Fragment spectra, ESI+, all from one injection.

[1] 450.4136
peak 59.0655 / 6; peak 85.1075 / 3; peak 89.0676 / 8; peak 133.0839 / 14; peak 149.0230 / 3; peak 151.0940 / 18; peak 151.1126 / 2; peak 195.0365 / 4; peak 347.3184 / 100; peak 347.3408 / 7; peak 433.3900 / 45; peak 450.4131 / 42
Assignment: Best ion formula, uncertain: C25H56NO5+. Observed at 224 s.

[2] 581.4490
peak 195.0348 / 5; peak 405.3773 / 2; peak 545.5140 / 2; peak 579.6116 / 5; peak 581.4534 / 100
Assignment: Best ion formula, uncertain: C36H62NaO4+. Another ion of the same compound would help confirm this. Observed at 230 s.

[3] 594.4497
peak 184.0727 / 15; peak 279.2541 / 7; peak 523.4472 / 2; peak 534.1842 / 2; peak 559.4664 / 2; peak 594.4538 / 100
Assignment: Ion C31H65NO7P+, likely [M+H]+ of C31H64NO7P; structure open. Confidence 0.78. Observed at 248 s.
Peaks:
- 594.4538 precursor
- 523.4472 C29H64O5P+ (loss of C2HNO2)
- 184.0727 C5H15NO4P+

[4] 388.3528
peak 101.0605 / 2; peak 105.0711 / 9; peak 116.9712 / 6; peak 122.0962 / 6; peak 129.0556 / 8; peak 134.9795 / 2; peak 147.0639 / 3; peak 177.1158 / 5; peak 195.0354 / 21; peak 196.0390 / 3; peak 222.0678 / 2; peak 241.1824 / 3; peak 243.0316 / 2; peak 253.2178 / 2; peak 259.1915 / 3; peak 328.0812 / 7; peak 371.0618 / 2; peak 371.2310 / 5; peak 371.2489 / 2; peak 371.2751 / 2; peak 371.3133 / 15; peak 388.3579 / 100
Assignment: By mass alone: 129.0556 C6H9O3+, 122.0962 C8H12N+, 101.0605 C5H9O2+. No confident formula. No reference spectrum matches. Observed at 289 s.

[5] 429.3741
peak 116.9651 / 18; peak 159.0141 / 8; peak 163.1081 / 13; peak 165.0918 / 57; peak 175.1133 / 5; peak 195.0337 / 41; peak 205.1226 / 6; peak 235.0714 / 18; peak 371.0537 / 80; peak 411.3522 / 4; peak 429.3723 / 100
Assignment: Best ion formula, uncertain: C29H49O2+. This scan alone may not settle the call. Observed at 297 s.

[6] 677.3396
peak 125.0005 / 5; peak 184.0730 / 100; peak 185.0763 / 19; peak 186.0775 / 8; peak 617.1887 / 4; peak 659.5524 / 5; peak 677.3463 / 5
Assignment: Candidate ion formulas, none certain: C36H50N2NaO9+, score 0.09. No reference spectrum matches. Observed at 305 s.

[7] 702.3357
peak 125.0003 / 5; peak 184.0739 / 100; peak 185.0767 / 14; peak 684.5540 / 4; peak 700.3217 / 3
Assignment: Candidate ion formulas, none certain: C40H46F2N3O6+, score 0.84. The first would be C40H45F2N3O6 as [M+H]+. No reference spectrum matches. Observed at 315 s.

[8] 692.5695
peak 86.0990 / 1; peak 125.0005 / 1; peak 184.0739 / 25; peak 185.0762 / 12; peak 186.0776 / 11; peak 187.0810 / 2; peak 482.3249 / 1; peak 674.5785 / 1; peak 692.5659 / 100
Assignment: Candidate ion formulas, none certain: C37H79N3O6P+, score 0.11. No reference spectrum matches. Observed at 328 s.

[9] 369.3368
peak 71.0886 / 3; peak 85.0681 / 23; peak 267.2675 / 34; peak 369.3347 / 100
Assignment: Best ion formula, uncertain: C23H45O3+. Confidence 0.72. Observed at 334 s.
Peaks:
- 369.3347 precursor
- 267.2675 C18H35O+
Ranked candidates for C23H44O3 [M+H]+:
- 1-(oxan-2-yloxy)octadecan-9-one, CCCCCCCCCC(=O)CCCCCCCCOC1CCCCO1: 12%
- oxolan-2-ylmethyl octadecanoate, CCCCCCCCCCCCCCCCCC(=O)OCC1CCCO1: 4%
- none of these: 84%

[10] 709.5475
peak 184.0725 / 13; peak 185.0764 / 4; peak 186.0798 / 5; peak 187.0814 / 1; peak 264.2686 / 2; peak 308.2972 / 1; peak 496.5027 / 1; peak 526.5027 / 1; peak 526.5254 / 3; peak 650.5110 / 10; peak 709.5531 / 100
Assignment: Tentatively the lipid PC 29:0 (C37H74NO8P, [M+NH4]+). Confidence 0.61. Observed at 355 s.
Peaks:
- 709.5531 precursor
- 650.5110 C35H73NO7P+ (loss of C2H5NO)
- 264.2686 C18H34N+
- 184.0725 C5H15NO4P+

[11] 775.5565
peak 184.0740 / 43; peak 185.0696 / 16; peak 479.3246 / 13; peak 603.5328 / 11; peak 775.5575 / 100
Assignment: Best ion formula, uncertain: C41H80N2O9P+. Confidence 0.74. Observed at 361 s.
Peaks:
- 775.5575 precursor
- 185.0696 C4H14N2O4P+
- 184.0740 C5H15NO4P+

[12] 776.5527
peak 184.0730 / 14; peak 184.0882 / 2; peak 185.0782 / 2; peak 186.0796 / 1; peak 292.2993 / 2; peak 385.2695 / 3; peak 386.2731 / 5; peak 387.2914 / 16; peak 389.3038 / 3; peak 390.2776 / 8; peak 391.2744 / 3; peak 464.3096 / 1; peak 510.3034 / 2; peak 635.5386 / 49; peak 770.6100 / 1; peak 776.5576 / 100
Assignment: The ion is C45H79NO7P+. Observed at 405 s.

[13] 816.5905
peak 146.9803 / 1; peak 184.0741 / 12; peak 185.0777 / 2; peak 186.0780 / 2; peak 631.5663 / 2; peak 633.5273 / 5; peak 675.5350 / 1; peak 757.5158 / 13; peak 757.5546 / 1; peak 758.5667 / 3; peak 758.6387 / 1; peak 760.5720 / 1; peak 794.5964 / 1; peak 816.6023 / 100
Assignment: Best ion formula, uncertain: C46H84NNaO7P+. Confidence 0.68. Observed at 429 s.
Peaks:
- 757.5158 C43H75NaO7P+ (loss of C3H9N)
- 633.5273 C43H69O3+

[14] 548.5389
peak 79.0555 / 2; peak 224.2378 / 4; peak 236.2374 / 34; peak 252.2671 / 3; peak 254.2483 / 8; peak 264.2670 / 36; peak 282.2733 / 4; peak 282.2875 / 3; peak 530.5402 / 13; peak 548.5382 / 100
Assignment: The ion is C36H70NO2+. Another ion of the same compound would help confirm this. Observed at 447 s.

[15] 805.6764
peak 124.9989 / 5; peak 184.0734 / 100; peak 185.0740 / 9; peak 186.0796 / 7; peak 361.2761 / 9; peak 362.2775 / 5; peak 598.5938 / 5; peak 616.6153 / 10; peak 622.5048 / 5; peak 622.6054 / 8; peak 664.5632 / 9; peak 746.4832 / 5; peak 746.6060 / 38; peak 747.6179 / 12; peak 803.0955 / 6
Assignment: Best ion formula, uncertain: C45H94N2O7P+. Confidence 0.59. Observed at 448 s.
Peaks:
- 746.6060 C42H85NO7P+ (loss of C3H9N)
- 664.5632 C37H79NO6P+
- 184.0734 C5H15NO4P+
- 124.9989 C4HN2O3+

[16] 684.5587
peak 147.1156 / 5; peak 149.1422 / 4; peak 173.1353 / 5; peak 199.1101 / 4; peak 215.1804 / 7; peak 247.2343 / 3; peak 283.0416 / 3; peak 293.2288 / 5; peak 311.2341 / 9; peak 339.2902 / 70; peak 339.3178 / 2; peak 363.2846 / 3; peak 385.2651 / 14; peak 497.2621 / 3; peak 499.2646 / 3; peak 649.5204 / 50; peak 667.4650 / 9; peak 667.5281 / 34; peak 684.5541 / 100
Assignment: Ion C43H74NO5+, likely [M+NH4]+ of C43H70O5; structure open. This scan alone may not settle the call. Confidence 0.80. Observed at 453 s.
Peaks:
- 684.5541 precursor
- 667.5281 C43H71O5+ (loss of NH3)
- 649.5204 C43H69O4+ (loss of H2O + NH3)
- 339.2902 C21H39O3+
- 215.1804 C16H23+

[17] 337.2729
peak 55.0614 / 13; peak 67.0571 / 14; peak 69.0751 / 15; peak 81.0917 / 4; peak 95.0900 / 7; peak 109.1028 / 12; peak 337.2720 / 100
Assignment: Best ion formula, uncertain: C21H37O3+. Possibly formed in the source. Observed at 457 s.

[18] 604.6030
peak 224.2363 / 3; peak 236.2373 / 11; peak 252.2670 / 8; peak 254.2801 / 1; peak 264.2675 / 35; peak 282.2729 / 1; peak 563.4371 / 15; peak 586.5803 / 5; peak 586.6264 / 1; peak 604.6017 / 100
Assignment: Best ion formula, uncertain: C40H78NO2+. Class: Sphingolipids. This scan alone may not settle the call. Confidence 0.80. Observed at 475 s.
Peaks:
- 604.6017 precursor
- 264.2675 C18H34N+
- 236.2373 C16H30N+
- 224.2363 C15H30N+

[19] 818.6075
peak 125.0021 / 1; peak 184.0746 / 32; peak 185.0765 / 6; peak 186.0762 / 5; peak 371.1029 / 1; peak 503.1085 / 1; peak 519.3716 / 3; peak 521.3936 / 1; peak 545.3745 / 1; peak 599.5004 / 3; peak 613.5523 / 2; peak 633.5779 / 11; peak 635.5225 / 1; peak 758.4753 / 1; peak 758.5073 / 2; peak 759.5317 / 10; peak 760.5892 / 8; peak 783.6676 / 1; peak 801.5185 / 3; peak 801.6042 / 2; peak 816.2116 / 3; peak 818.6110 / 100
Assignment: Ion C48H85NO7P+, likely [M+H]+ of C48H84NO7P; structure open. Confidence 0.76. Observed at 484 s.
Peaks:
- 818.6110 precursor
- 759.5317 C45H76O7P+ (loss of C3H9N)
- 184.0746 C5H15NO4P+

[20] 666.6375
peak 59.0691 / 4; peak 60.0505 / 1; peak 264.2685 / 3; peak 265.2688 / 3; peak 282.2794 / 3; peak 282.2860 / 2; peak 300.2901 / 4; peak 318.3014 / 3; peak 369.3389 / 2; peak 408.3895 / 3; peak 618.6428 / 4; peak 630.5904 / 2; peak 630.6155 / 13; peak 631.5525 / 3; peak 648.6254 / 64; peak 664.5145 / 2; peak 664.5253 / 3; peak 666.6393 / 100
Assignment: Best ion formula, uncertain: C42H84NO4+. This spectrum alone may not be enough to confirm it. Observed at 492 s.

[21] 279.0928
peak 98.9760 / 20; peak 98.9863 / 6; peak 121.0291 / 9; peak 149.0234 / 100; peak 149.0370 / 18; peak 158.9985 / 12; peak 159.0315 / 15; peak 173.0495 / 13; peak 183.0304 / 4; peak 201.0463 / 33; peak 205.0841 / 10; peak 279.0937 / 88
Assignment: The ion is C18H16OP+. Some main peaks are unassigned, so the spectrum may be mixed. Observed at 510 s.

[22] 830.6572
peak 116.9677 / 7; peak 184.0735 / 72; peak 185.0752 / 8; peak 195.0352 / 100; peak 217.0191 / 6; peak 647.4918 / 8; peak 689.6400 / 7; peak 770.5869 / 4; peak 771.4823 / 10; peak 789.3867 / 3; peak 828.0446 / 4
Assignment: Best ion formula, uncertain: C47H93NO8P+. This scan alone may not settle the call. Confidence 0.78. Observed at 524 s.
Peaks:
- 184.0735 C5H15NO4P+

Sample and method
Organism listed for the study: Homo sapiens/Rattus norvegicus
Method: QTOF positive mode
Data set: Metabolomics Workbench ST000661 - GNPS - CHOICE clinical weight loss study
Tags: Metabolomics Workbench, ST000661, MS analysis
